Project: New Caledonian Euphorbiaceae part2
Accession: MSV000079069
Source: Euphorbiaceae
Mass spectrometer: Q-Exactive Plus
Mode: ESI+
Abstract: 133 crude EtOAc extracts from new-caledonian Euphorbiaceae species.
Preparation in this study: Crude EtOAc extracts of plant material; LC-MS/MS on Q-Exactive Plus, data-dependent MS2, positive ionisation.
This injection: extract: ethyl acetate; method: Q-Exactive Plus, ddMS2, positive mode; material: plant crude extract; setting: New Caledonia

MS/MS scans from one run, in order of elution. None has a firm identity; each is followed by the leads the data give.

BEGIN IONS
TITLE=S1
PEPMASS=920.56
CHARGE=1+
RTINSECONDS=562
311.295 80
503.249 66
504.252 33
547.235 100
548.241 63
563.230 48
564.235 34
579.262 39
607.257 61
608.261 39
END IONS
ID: Tentative composition C55H75N4O8+. What was isolated is the M+1 isotope of that ion. (p = 0.66)

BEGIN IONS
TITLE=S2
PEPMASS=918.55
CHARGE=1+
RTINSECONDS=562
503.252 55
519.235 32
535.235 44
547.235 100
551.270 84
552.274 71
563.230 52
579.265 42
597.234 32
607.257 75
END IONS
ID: Formula: undetermined. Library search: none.

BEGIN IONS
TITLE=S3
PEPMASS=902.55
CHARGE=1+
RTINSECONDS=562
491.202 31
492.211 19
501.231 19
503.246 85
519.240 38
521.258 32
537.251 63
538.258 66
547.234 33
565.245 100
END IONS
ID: Tentative composition C55H73N4O7+. What was isolated is the M+1 isotope of that ion. (p = 0.60)

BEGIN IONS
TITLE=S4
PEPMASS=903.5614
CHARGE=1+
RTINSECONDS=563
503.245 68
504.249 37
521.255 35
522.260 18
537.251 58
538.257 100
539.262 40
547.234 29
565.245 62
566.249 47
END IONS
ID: Formula: undetermined. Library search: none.

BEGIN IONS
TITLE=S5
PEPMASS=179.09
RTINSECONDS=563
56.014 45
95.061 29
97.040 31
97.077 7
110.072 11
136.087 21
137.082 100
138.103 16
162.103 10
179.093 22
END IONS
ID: Small ions: 97.077 C5H9N2+, 97.040 C4H5N2O+, 95.061 C5H7N2+, 56.014 C2H2NO+. Formula: undetermined. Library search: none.

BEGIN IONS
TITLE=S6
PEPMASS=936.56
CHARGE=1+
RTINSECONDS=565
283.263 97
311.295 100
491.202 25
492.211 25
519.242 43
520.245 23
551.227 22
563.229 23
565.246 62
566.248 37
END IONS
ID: Tentative composition C55H75N4O9+. What was isolated is the M+1 isotope of that ion. (p = 0.56)

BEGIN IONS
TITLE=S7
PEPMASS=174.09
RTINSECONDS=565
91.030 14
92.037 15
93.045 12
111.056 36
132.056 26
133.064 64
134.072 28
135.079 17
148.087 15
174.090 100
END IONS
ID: Small ions: 132.056 C7H6N3+. Formula: undetermined. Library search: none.

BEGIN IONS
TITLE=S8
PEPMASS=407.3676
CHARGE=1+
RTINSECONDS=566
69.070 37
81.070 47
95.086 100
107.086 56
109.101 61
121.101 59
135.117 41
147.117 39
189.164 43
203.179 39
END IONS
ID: Small ions: 109.101 C8H13+, 107.086 C8H11+, 95.086 C7H11+, 81.070 C6H9+, 69.070 C5H9+. Formula: undetermined. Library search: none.
